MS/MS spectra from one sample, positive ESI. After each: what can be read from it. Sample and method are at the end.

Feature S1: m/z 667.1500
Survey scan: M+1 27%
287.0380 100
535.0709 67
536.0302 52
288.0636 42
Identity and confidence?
Composition C29H31O18+; not identified further. A better scan would help confirm this. Retention time: 46.7 min. Collision energy 35.

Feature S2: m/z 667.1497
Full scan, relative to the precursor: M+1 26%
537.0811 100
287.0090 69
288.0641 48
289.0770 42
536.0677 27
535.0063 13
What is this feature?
Composition C29H31O18+; not identified further. A better scan would help confirm this. Retention time: 46.8 min. Collision energy 35.

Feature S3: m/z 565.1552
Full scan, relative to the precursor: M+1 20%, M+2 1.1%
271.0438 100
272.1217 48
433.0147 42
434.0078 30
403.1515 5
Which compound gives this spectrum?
Composition C26H29O14+; not identified further. A better scan would help confirm this. Retention time: 47.0 min. Collision energy 35.

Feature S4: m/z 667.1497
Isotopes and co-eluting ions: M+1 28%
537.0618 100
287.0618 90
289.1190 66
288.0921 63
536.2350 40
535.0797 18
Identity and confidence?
Composition C29H31O18+; not identified further. A better scan would help confirm this. Retention time: 46.8 min. Collision energy 35.

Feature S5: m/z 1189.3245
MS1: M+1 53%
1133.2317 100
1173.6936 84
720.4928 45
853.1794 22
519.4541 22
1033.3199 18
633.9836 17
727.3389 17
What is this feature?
Tentative composition C54H61O30+. A better scan would help confirm this. Some main peaks are unassigned, so the spectrum may be mixed. Retention time: 46.6 min. Collision energy 35.

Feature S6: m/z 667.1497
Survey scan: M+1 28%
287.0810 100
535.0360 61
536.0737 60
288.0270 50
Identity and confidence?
Composition C29H31O18+; not identified further. A better scan would help confirm this. Some main peaks are unassigned, so the spectrum may be mixed. Retention time: 46.8 min. Collision energy 35.

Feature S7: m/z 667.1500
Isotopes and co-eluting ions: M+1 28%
287.0752 100 C12H15O8+
536.0601 80 C26H16O13+•
288.0634 62 C15H12O6+•
535.0640 49
Which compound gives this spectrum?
Composition C29H31O18+; not identified further. A better scan would help confirm this. Retention time: 46.7 min. Collision energy 35.

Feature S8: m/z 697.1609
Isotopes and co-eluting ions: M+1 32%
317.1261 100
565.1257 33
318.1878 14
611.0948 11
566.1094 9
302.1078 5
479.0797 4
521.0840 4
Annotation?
Composition C30H33O19+; not identified further. A better scan would help confirm this. Retention time: 46.9 min. Collision energy 35.

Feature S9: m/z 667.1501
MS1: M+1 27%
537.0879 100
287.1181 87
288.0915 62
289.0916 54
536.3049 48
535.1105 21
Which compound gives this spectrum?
Composition C29H31O18+; not identified further. A better scan would help confirm this. Retention time: 46.9 min. Collision energy 35.

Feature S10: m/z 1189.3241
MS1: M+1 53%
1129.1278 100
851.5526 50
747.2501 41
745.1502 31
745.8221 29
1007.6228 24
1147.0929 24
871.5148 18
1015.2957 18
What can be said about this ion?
Tentative composition C54H61O30+. A better scan would help confirm this. Some main peaks are unassigned, so the spectrum may be mixed. Retention time: 46.9 min. Collision energy 35.

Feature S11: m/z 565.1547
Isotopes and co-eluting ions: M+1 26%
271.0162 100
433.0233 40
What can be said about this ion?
Composition C26H29O14+; not identified further. A better scan would help confirm this. Retention time: 46.6 min. Collision energy 35.

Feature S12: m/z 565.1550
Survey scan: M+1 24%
271.0757 100 C19H11O2+
433.0970 51 C17H21O13+
272.0700 27
434.1673 19
403.0741 7
404.1830 3
What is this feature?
Tentative composition C26H29O14+. Retention time: 46.9 min. Collision energy 35.
Chance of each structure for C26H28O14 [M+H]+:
  Schaftoside, O=c1cc(-c2ccc(O)cc2)oc2c(C3OCC(O)C(O)C3O)c(O)c(C3OC(CO)C(O)C(O)C3O)c(O)c12 (0.15)
  Apiin, O=c1cc(-c2ccc(O)cc2)oc2cc(OC3OC(CO)C(O)C(O)C3OC3OCC(O)(CO)C3O)cc(O)c12 (0.03)
  something else (0.82)

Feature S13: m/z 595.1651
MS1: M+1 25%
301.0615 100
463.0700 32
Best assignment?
Tentative composition C27H31O15+. A better scan would help confirm this. Some main peaks are unassigned, so the spectrum may be mixed. Retention time: 47.0 min. Collision energy 35.

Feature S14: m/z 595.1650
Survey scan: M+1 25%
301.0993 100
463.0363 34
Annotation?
Tentative composition C27H31O15+. A better scan would help confirm this. Retention time: 47.0 min. Collision energy 35.

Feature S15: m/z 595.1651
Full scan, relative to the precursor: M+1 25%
302.0695 100
301.0550 72 C12H13O9+
464.1098 56 C25H20O9+•
463.1226 17 C22H23O11+
434.1948 6
Best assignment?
Tentative composition C27H31O15+. Retention time: 47.0 min. Collision energy 35.

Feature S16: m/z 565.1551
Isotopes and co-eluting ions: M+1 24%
271.0654 100 C8H15O10+
433.0858 53
272.1663 24
434.1199 17 C21H22O10+•
403.0543 6
Identity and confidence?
[M+H]+ of C26H28O14; a weak lead is Ambocin, O=c1c(-c2ccc(O)cc2)coc2cc(OC3OC(COC4OCC(O)(CO)C4O)C(O)C(O)C3O)cc(O)c12 or something close to it. A better scan would help confirm this. Retention time: 46.9 min. Collision energy 35.

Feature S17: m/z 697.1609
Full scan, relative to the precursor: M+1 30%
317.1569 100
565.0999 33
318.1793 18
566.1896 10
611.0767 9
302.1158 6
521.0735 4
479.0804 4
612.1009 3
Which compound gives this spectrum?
Composition C30H33O19+; not identified further. A better scan would help confirm this. Retention time: 46.9 min. Collision energy 35.

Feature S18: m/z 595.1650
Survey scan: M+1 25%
302.1349 100 C14H22O7+•
301.1575 81 C22H21O+
464.0920 60
463.0630 17
434.1331 4
Which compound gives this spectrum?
Tentative composition C27H31O15+. A better scan would help confirm this. Retention time: 47.0 min. Collision energy 35.

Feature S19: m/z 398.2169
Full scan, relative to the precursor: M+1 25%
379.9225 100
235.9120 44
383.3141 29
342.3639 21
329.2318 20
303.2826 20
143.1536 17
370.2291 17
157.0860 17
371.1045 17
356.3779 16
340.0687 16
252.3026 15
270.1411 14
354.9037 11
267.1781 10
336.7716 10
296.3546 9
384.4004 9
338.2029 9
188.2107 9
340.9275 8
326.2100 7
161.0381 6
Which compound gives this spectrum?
Formula: undetermined. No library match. Retention time: 46.7 min. Collision energy 35.

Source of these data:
Listed for the study as a whole: Petroselinum crispum, blank sample
Mass spectrometer: LTQ-FT (Thermo Fisher Scientific)
Sample: organism: Petroselinum crispum; tissue: shoot; treatment: greenhouse grown, 34S labeled
Title: LC-MS analysis of parsley
